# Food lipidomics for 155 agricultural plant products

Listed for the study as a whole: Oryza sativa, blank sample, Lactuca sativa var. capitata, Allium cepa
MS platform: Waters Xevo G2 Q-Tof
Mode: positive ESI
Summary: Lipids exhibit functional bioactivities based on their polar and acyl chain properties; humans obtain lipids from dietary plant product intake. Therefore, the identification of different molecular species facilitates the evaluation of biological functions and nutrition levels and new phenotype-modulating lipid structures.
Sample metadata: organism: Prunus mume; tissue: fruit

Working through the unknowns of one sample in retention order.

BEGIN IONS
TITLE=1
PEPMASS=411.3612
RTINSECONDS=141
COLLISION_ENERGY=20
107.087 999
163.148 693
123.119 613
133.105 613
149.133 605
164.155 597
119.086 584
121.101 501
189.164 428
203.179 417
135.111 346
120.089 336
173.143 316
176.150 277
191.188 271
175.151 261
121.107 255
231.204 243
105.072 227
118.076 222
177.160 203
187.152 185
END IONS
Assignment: Best ion formula, uncertain: C29H47O+. May be an in-source fragment. Much of the strong signal is not assigned to this ion.

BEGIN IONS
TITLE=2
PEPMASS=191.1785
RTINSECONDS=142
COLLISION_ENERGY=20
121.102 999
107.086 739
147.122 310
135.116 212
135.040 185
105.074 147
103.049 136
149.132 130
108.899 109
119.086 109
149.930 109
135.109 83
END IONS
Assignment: Neutral losses: C3H6 to 149.132, C4H8 to 135.116. Composition C14H23+; not identified further.

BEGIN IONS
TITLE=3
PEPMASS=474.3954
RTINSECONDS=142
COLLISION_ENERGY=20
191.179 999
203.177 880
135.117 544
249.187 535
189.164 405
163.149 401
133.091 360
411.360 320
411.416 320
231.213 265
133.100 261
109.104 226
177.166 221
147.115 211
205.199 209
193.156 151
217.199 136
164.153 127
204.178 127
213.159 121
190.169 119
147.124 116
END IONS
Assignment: By mass alone: 163.149 C12H19+, 147.124 C5H15N4O+, 135.117 C10H15+. No confident formula. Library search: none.

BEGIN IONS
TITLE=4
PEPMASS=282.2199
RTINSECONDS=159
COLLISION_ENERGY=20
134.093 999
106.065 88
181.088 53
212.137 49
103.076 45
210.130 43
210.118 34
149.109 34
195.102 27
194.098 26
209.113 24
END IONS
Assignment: Best ion formula, uncertain: C20H28N+. A better scan would help confirm this. Much of the strong signal is not assigned to this ion.

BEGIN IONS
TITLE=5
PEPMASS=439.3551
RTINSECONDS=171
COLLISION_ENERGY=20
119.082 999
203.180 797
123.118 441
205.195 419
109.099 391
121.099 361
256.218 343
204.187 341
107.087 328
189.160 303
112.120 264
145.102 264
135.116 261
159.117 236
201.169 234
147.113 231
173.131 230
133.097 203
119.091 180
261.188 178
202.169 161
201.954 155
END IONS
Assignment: Composition C30H47O2+; not identified further. Much of the strong signal is not assigned to this ion.

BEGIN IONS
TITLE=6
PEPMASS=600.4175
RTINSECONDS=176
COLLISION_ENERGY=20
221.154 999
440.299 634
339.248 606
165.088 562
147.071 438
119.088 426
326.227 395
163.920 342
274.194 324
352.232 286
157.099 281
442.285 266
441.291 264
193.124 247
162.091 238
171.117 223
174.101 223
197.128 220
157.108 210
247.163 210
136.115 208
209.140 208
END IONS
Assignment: By mass alone: 171.117 C13H15+, 157.108 C6H13N4O+. No confident formula. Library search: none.

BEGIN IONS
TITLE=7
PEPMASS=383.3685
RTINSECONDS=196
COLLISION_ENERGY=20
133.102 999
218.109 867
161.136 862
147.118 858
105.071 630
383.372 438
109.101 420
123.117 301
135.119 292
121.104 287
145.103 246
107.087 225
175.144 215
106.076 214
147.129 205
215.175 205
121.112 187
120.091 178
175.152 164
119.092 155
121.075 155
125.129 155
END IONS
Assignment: By mass alone: 123.117 C9H15+, 109.101 C8H13+. No confident formula. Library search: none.

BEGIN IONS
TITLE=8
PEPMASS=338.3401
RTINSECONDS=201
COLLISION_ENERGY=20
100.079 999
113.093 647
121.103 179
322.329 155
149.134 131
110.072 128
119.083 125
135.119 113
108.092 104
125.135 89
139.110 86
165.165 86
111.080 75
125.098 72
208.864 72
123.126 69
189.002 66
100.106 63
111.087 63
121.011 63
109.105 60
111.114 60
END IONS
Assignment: Best ion formula, uncertain: C22H44NO+. A better scan would help confirm this. Much of the strong signal is not assigned to this ion.

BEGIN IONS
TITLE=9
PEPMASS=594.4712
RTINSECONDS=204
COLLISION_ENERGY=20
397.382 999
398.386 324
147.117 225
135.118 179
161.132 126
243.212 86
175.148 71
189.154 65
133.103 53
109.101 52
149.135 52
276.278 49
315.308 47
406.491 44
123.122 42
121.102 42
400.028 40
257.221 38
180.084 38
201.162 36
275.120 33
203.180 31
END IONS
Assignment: Ion C35H64NO6+, likely [M+NH4]+ of C35H60O6; structure open. A better scan would help confirm this. Confidence 0.86.
Structure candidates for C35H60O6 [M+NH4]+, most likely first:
Daucosterol, CCC(CCC(C)C1CCC2C3CC=C4CC(OC5OC(CO)C(O)C(O)C5O)CCC4(C)C3CCC12C)C(C)C (0.32)
CCC(CCC(C)C1CCC2C3CC=C4CC(OC5OC(O)C(O)C(O)C5CO)CCC4(C)C3CCC12C)C(C)C (0.05)
CCC(CCC(C)C1CCC2C3CC=C4CC(OC5C(O)C(O)OC(CO)C5O)CCC4(C)C3CCC12C)C(C)C (0.03)
something else (0.60)

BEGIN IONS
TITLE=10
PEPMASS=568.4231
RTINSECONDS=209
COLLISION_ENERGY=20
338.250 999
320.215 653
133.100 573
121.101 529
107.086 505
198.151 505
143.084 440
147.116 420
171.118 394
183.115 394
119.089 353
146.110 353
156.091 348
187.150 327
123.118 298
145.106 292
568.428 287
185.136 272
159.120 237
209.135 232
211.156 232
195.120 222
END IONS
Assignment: By mass alone: 147.116 C11H15+, 123.118 C9H15+, 121.101 C9H13+, 107.086 C8H11+. No confident formula. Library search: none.

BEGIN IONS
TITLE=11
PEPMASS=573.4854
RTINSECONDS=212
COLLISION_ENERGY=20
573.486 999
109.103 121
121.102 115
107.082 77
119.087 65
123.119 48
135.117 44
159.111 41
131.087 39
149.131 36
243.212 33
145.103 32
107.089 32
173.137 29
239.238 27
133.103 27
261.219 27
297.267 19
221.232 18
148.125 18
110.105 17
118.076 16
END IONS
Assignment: Best ion formula, uncertain: C37H65O4+. A better scan would help confirm this.

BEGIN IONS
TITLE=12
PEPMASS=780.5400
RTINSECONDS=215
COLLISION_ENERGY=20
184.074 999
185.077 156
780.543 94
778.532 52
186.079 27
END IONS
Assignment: Probably PC 36:6, C44H76NO8P, as [M+H]+. The selected precursor is its M+2 isotope peak. Confidence 0.75.

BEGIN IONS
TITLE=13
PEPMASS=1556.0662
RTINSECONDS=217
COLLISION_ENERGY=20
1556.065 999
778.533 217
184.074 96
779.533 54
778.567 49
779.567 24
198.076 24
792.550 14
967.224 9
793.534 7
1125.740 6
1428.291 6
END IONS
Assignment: Best ion formula, uncertain: C88H153N2O16P2+. This ion alone may not settle the call.

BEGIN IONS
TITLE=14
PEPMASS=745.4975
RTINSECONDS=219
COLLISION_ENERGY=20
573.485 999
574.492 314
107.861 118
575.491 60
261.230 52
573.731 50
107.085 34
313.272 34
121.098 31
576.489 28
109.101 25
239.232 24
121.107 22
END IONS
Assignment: Ion C40H74O10P+, likely [M+H]+ of C40H73O10P; structure open. Likely class: Glycerophospholipids. A better scan would help confirm this. Confidence 0.91.

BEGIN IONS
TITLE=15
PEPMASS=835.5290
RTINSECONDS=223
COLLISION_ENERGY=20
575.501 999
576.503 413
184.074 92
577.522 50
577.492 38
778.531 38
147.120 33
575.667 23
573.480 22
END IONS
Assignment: Tentatively the lipid PI 34:2 (C43H79O13P, [M+H]+). Confidence 0.63.

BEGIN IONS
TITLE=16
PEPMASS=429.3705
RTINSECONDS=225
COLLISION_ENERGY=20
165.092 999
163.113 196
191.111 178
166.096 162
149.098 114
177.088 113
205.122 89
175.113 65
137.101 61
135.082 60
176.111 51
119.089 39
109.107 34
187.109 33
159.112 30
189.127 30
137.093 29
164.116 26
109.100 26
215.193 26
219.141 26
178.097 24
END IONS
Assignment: Composition C29H49O2+; not identified further. A better scan would help confirm this. Confidence 0.93.

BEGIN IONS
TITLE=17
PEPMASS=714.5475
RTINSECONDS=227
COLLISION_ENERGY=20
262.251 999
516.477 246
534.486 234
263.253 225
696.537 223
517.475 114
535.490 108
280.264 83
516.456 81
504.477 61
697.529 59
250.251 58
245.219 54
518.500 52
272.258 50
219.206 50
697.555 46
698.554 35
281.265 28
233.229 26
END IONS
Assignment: Neutral losses: C6H12O6 to 534.486. Composition C40H76NO9+; not identified further.

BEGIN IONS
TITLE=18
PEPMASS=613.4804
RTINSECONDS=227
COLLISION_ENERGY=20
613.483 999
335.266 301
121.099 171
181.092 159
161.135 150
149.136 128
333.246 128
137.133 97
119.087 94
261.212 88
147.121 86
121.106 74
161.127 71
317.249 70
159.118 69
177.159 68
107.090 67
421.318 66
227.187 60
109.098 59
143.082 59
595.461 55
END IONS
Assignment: Composition C39H65O5+; not identified further. A better scan would help confirm this. Much of the strong signal is not assigned to this ion.

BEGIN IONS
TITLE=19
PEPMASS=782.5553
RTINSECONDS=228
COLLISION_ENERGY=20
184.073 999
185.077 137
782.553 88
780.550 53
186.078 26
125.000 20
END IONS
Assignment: Probably PC 36:5, C44H78NO8P, as [M+H]+. The selected precursor is its M+2 isotope peak. Confidence 0.85.

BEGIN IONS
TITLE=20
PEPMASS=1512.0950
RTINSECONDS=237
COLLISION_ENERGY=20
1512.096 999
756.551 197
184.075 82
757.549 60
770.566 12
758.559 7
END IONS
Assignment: Composition C84H157N2O16P2+; not identified further. This ion alone may not settle the call.

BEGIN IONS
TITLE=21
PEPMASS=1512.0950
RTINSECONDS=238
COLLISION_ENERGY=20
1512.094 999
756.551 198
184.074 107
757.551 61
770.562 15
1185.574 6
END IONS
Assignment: Composition C84H157N2O16P2+; not identified further. This ion alone may not settle the call.

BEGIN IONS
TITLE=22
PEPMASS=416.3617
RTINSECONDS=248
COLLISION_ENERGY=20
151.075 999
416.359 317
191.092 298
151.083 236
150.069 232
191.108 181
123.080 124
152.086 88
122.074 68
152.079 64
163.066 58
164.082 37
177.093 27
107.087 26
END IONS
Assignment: Tentative formulas, best first: C26H46N3O+ (score 0.09, explains 29%). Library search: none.
